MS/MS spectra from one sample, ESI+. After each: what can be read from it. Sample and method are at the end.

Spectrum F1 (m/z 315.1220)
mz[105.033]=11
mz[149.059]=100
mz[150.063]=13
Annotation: Tentatively Diethylene glycol dibenzoate, O=C(OCCOCCOC(=O)c1ccccc1)c1ccccc1 (C18H18O5, [M+H]+). Retention 0.5 min.
Possible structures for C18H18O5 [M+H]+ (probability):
Diethylene glycol dibenzoate, O=C(OCCOCCOC(=O)c1ccccc1)c1ccccc1: 62%
none of these: 38%
Peak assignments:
105.033 = C7H5O+
149.059 = C9H9O2+

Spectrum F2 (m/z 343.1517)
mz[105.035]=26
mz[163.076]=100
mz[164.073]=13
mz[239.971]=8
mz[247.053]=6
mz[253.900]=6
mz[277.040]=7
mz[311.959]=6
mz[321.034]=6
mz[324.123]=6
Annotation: Ion formula probably C20H23O5+. A better scan would help confirm this. Retention 0.8 min.

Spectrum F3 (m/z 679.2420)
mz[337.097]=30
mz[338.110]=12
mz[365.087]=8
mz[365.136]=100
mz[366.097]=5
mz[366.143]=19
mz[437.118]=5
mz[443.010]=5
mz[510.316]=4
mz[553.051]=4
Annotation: Ion formula probably C35H35N8O5S+. A better scan would help confirm this. Retention 0.9 min.
Possible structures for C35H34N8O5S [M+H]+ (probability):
[C-]#[N+]C(=Cc1cc2c(s1)-c1ccc(N(C)CCOC(=O)NCc3ccc(COc4nc(N)nc5nc[nH]c45)cc3)cc1C2(C)C)C(=O)OC: 19%
COC(=O)C(C#N)=Cc1cc2c(s1)-c1ccc(N(C)CCOC(=O)NCc3ccc(COc4nc(N)nc5nc[nH]c45)cc3)cc1C2(C)C: 10%
none of these: 71%

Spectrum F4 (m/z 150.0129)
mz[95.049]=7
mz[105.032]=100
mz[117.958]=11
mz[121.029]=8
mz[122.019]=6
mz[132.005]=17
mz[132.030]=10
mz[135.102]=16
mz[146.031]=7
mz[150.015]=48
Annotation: Unknown. Retention 1.1 min.

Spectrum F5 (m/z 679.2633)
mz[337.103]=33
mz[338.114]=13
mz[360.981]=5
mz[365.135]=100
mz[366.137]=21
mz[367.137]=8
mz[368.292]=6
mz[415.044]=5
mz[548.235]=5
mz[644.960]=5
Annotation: Tentative formulas, best first: C37H40N2NaO9+, score 0.10. Retention 1.3 min.

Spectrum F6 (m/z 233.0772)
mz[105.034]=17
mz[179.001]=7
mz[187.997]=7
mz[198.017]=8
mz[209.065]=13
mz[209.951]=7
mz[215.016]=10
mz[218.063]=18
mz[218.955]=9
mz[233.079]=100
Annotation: Ion formula probably C11H14NaO4+. A better scan would help confirm this. Retention 1.3 min.

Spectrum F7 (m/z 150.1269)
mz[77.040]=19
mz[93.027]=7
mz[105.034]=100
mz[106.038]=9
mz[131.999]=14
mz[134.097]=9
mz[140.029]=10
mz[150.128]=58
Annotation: Ion formula probably C10H16N+. Retention 1.4 min.

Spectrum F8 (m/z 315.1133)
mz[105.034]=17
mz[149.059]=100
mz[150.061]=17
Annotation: Tentative formulas, best first: C20H15N2O2+, score 0.34. Retention 1.6 min.

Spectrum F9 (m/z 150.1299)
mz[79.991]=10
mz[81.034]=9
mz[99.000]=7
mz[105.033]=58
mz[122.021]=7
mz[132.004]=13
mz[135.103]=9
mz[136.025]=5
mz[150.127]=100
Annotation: Ion formula probably C10H16N+. Retention 1.7 min.

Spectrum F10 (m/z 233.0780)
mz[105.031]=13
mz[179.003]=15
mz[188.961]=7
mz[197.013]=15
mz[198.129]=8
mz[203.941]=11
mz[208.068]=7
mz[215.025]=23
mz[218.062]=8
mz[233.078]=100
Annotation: The ion is C11H14NaO4+. Another ion of the same compound would help confirm this. Retention 1.9 min.

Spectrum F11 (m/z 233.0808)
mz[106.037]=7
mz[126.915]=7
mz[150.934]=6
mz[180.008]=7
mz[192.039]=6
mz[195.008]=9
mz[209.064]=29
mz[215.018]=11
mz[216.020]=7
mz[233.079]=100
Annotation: Ion formula probably C13H13O4+. A better scan would help confirm this. Retention 2.0 min.

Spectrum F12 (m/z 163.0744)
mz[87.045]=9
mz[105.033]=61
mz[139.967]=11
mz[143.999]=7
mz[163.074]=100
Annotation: Ion formula probably C10H11O2+. Retention 2.4 min.
Possible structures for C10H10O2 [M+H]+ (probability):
Allyl benzoate, C=CCOC(=O)c1ccccc1: 30%
none of these: 70%
Peak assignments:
87.045 = C4H7O2+ loss of C6H4
105.033 = C7H5O+ loss of C3H6O
163.074 = C10H11O2+ (precursor)

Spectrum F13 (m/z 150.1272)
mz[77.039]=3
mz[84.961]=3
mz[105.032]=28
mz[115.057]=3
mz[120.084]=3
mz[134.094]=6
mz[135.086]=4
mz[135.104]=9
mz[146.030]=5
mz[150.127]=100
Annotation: Ion formula probably C10H16N+. A better scan would help confirm this. Retention 2.6 min.

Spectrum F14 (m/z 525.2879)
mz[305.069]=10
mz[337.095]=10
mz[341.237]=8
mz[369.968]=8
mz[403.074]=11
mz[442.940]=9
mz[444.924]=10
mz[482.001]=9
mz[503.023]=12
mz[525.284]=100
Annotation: The ion is C22H46NaO12+. Another ion of the same compound would help confirm this. Retention 2.6 min.

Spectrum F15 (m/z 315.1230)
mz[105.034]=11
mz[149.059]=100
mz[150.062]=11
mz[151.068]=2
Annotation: Likely Diethylene glycol dibenzoate, O=C(OCCOCCOC(=O)c1ccccc1)c1ccccc1 (C18H18O5, [M+H]+). A better scan would help confirm this. Retention 2.9 min.
Possible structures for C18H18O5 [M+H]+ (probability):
Diethylene glycol dibenzoate, O=C(OCCOCCOC(=O)c1ccccc1)c1ccccc1: 83%
none of these: 17%
Peak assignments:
105.034 = C7H5O+ benzoyl
149.059 = C9H9O2+ (piece *CCOC(=O)c1ccccc1)

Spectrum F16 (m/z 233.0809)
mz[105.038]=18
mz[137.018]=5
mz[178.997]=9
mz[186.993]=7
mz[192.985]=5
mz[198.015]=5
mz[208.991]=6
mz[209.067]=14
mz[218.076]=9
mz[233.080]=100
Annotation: Ion formula probably C13H13O4+. A better scan would help confirm this. Retention 3.1 min.

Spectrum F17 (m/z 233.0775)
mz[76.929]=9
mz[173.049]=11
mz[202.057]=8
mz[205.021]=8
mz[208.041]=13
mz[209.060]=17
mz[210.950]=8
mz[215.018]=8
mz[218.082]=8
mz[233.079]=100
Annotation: The ion is C11H14NaO4+. Another ion of the same compound would help confirm this. Retention 3.1 min.

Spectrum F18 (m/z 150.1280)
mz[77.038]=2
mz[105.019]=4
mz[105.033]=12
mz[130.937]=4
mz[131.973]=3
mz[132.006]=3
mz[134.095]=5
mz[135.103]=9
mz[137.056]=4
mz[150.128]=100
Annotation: The ion is C10H16N+. Retention 3.2 min.

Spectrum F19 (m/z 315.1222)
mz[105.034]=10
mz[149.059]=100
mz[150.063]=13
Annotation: Tentatively Diethylene glycol dibenzoate, O=C(OCCOCCOC(=O)c1ccccc1)c1ccccc1 (C18H18O5, [M+H]+). Retention 3.3 min.
Possible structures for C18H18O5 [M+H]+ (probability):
Diethylene glycol dibenzoate, O=C(OCCOCCOC(=O)c1ccccc1)c1ccccc1: 62%
none of these: 38%
Peak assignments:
105.034 = C7H5O+
149.059 = C9H9O2+

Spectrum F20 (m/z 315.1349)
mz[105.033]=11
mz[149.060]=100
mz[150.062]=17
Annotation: Tentative formulas, best first: C17H19N2O4+, score 0.36. Retention 3.7 min.

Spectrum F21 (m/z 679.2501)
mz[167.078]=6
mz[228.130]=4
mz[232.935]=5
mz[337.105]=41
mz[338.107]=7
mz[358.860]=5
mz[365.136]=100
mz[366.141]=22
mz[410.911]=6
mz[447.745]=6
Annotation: Tentative formulas, best first: C35H39N2O12+, score 0.10. Retention 3.7 min.

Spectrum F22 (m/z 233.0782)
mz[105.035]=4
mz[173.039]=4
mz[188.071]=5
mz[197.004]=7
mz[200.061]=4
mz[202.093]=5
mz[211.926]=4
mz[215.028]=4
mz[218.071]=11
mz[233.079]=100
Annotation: The ion is C11H14NaO4+. Another ion of the same compound would help confirm this. Retention 3.8 min.

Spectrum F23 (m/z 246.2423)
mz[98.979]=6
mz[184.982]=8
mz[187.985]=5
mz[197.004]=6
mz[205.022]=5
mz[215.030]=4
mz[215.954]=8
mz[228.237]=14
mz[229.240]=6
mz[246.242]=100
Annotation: The ion is C14H32NO2+. A better scan would help confirm this. Retention 3.9 min.

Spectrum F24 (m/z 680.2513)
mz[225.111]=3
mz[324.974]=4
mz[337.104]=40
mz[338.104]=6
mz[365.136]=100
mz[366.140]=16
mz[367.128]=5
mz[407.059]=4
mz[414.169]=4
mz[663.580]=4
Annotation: Tentative formulas, best first: C30H43NNaO15+, score 0.09. Retention 3.9 min.

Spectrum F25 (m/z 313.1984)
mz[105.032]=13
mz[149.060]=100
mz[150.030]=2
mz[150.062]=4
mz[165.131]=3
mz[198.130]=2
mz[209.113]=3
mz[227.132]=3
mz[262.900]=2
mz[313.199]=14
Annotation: No annotation. Retention 4.0 min.

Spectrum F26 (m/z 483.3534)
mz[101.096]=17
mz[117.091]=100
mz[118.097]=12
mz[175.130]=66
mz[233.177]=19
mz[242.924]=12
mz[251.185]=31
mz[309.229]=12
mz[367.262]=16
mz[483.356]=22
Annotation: Likely PPG (8), CC(O)COC(C)COC(C)COC(C)COC(C)COC(C)COC(C)COC(C)CO (C24H50O9, [M+H]+). Retention 4.3 min.

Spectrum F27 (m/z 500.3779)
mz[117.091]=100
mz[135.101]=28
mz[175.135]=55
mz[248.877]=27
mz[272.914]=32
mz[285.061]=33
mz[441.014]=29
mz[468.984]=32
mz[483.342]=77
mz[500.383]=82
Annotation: By mass alone: 135.101 C6H15O3+, 117.091 C6H13O2+. Retention 4.3 min.

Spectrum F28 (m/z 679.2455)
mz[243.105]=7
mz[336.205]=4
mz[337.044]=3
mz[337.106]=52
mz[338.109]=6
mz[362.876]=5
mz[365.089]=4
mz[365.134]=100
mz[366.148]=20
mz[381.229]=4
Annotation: C35H35N8O5S+; most likely C35H34N8O5S as [M+H]+. No structure assigned. Retention 4.4 min.
Possible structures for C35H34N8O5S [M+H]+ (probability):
[C-]#[N+]C(=Cc1cc2c(s1)-c1ccc(N(C)CCOC(=O)NCc3ccc(COc4nc(N)nc5nc[nH]c45)cc3)cc1C2(C)C)C(=O)OC: 29%
COC(=O)C(C#N)=Cc1cc2c(s1)-c1ccc(N(C)CCOC(=O)NCc3ccc(COc4nc(N)nc5nc[nH]c45)cc3)cc1C2(C)C: 16%
none of these: 55%
Peak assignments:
243.105 = C12H19O3S+

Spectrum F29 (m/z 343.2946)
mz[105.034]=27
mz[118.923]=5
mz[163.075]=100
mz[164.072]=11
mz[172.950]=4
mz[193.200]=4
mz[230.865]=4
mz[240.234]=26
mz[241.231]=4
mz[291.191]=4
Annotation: Ion formula probably C19H39N2O3+. A better scan would help confirm this. Retention 4.5 min.
Peak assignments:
105.034 = C7H5O+
163.075 = C10H11O2+

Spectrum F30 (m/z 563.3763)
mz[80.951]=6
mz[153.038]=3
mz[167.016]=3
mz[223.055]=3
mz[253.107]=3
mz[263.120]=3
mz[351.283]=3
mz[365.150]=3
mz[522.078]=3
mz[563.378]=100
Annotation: The ion is C27H56NaO10+. Another ion of the same compound would help confirm this. Retention 4.6 min.

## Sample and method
Instrument: maXis
Sample: run type: blank
Dataset: Danone fermentation study
Accession: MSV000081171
